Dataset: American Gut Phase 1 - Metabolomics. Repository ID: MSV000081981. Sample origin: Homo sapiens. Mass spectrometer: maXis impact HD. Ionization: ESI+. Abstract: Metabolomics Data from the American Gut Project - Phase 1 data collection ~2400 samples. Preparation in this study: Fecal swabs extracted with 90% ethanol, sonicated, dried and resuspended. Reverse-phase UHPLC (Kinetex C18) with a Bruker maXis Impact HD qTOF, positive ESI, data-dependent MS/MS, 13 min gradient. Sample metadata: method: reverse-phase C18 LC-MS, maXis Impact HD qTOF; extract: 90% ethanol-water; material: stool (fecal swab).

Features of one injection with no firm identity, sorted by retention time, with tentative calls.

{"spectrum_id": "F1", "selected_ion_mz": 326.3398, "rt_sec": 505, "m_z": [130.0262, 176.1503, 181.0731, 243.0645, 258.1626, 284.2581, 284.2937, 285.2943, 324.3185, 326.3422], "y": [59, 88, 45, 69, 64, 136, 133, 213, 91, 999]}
Ion formula probably C21H44NO+. This scan alone may not settle the call.

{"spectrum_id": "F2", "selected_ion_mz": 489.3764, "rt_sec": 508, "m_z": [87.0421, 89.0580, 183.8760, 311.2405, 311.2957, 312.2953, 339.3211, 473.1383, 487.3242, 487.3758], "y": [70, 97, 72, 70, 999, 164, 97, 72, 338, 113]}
Ion formula probably C27H53O7+. This scan alone may not settle the call. Confidence 0.89.
Peaks:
  311.2957 C20H39O2+ (loss of C7H14O5)

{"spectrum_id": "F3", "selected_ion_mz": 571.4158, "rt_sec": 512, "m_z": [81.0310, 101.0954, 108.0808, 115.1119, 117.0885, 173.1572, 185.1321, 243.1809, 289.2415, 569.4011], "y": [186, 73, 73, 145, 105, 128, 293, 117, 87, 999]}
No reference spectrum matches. No confident formula. Fragments with one fitting formula: 115.1119 C7H15O+, 108.0808 C7H10N+.

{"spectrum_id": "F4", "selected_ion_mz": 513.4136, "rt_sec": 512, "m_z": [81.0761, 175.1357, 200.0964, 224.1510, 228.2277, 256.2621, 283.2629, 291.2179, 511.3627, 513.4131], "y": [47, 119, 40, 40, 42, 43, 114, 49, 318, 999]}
Ion formula probably C28H58NaO6+. This ion alone may not settle the call.

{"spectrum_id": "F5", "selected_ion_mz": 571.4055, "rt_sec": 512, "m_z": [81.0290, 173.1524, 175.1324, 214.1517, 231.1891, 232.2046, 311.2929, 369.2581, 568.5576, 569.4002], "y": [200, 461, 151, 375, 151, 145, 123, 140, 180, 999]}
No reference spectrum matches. No confident formula.

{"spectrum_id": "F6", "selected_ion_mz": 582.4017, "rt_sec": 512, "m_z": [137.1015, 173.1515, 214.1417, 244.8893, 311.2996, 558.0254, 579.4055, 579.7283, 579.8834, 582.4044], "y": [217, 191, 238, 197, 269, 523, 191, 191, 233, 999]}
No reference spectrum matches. No confident formula.

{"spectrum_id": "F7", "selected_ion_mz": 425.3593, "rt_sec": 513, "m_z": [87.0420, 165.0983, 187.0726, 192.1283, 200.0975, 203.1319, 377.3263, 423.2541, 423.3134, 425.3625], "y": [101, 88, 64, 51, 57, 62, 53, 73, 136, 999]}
Ion formula probably C26H49O4+. This scan alone may not settle the call.

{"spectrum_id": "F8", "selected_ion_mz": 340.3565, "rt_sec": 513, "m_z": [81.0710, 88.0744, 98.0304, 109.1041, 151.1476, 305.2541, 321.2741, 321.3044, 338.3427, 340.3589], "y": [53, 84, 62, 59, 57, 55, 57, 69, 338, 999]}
The ion is C22H46NO+. This scan alone may not settle the call.

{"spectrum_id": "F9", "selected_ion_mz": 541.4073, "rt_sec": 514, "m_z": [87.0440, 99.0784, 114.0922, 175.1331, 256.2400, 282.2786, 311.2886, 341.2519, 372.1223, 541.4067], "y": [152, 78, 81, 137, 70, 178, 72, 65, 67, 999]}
Ion formula probably C29H58NaO7+. This ion alone may not settle the call.

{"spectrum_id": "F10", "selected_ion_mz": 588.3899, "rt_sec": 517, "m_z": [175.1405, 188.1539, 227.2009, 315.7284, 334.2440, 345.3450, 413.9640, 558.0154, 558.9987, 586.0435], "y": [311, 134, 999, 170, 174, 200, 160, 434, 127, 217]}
Ion formula probably C34H54NO7+. This scan alone may not settle the call. Much of the strong signal is not assigned to this ion.

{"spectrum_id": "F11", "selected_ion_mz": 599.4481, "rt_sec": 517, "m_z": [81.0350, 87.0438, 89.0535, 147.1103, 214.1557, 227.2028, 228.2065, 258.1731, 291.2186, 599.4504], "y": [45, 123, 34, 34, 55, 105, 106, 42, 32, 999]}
Ion formula probably C32H64NaO8+. This ion alone may not settle the call.

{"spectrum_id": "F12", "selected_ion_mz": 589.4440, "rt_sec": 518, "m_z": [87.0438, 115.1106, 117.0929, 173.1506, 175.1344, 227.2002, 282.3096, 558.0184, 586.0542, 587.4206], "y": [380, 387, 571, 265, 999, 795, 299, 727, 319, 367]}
Ion formula probably C36H61O6+. This scan alone may not settle the call.

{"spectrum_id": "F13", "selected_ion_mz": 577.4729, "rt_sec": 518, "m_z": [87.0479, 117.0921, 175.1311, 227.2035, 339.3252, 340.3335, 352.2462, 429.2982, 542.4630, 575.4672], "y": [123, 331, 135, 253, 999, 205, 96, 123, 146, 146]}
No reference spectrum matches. No confident formula.

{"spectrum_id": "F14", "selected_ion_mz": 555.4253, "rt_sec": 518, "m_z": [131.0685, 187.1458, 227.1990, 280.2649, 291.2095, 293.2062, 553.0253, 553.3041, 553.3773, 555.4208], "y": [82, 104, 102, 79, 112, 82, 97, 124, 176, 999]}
Ion formula probably C30H60NaO7+. This scan alone may not settle the call.

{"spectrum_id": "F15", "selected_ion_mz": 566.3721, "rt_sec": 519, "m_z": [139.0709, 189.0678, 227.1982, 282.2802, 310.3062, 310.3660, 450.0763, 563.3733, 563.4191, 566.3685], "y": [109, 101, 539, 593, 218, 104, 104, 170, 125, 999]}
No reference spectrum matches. No confident formula.

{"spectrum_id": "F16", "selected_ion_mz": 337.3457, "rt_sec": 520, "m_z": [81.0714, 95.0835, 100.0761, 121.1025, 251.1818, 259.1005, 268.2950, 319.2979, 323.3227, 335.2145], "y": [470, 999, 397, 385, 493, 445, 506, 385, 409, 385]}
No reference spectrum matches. No confident formula. Fragments with one fitting formula: 100.0761 C5H10NO+.

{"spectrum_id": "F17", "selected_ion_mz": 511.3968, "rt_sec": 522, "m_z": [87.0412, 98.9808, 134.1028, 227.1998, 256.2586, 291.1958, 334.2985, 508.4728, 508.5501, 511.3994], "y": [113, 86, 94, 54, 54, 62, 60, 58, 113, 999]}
Ion formula probably C28H56NaO6+. This scan alone may not settle the call.

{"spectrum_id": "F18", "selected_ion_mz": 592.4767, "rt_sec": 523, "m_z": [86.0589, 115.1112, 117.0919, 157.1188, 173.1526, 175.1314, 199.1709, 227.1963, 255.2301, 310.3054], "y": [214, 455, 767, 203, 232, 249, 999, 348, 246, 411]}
Ion formula probably C32H66NO8+. This scan alone may not settle the call.

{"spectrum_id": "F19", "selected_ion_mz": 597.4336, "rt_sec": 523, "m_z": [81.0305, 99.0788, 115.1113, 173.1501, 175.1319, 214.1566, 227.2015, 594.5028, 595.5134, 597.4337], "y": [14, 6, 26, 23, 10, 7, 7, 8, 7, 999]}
Ion formula probably C32H62NaO8+. This ion alone may not settle the call. Confidence 0.80.
Peaks:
  81.0305 C3H6NaO+
  115.1113 C7H15O+
  175.1319 C9H19O3+
  227.2015 C14H27O2+
  597.4337 C32H62NaO8+ (precursor)

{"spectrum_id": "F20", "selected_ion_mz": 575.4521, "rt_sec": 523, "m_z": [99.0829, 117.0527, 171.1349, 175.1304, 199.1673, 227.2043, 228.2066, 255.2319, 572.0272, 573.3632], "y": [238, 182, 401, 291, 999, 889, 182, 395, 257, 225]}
Ion formula probably C32H63O8+. This scan alone may not settle the call. Much of the strong signal is not assigned to this ion.

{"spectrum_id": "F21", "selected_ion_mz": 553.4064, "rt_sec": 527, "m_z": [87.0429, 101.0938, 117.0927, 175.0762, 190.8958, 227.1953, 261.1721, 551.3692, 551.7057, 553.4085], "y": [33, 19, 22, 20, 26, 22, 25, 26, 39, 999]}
Ion formula probably C30H58NaO7+. This scan alone may not settle the call.

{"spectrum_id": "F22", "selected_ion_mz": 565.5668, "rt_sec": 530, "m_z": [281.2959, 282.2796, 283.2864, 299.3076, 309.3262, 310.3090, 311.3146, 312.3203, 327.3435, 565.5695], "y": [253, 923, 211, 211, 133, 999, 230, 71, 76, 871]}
Likely N-[2-(hexadecanoylamino)ethyl]octadecanamide, CCCCCCCCCCCCCCCCCC(=O)NCCNC(=O)CCCCCCCCCCCCCCC or a close isomer (C36H72N2O2, [M+H]+). Class: Fatty Acyls. Confidence 0.75.
Structure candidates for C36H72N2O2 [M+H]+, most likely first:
  N-[2-(hexadecanoylamino)ethyl]octadecanamide, CCCCCCCCCCCCCCCCCC(=O)NCCNC(=O)CCCCCCCCCCCCCCC (75%)
  something else (25%)
Peaks:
  281.2959 C18H37N2+
  282.2796 C18H36NO+
  309.3262 C20H41N2+
  310.3090 C20H40NO+
  565.5695 C36H73N2O2+ (precursor)

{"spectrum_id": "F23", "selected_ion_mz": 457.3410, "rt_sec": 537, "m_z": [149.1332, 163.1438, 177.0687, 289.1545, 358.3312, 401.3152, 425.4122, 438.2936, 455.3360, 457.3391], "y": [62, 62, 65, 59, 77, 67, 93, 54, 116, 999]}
Ion formula probably C28H45N2O3+. This scan alone may not settle the call.

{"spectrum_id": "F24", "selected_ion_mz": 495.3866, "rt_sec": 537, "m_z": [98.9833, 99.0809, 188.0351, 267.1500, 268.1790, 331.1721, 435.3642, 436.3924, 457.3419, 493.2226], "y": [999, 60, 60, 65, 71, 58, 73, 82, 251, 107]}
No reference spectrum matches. No confident formula. Fragments with one fitting formula: 99.0809 C6H11O+.

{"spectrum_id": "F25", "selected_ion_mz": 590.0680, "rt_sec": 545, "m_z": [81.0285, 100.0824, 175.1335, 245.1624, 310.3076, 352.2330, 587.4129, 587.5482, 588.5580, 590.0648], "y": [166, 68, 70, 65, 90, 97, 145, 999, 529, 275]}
Reads as inorganic or metal-containing ion. This scan alone may not settle the call. Confidence 0.78.

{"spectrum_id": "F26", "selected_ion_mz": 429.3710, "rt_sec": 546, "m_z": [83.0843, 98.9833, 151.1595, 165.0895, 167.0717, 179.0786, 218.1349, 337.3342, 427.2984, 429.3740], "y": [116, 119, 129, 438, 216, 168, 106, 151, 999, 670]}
The ion is C29H49O2+. This scan alone may not settle the call.

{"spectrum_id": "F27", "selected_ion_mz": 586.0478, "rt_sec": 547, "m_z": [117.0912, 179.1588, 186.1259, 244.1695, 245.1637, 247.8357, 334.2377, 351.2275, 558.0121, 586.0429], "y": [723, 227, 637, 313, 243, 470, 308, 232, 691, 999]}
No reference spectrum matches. No confident formula. Fragments with one fitting formula: 117.0912 C6H13O2+.

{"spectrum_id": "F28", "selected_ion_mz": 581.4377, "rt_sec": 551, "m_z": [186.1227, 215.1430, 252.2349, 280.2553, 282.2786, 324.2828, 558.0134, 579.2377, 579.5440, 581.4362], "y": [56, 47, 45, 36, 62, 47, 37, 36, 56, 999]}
Ion formula probably C32H62NaO7+. This ion alone may not settle the call.

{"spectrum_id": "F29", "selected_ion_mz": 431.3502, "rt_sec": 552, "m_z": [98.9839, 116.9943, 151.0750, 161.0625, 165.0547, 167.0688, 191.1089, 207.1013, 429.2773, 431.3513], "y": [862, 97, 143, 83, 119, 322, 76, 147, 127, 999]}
Ion formula probably C28H47O3+. This scan alone may not settle the call.

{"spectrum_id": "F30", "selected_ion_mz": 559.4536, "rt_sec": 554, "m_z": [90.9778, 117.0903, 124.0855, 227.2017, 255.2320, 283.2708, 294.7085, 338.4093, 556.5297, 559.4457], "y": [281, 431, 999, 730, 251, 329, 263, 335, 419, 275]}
The ion is C32H63O7+. This scan alone may not settle the call.
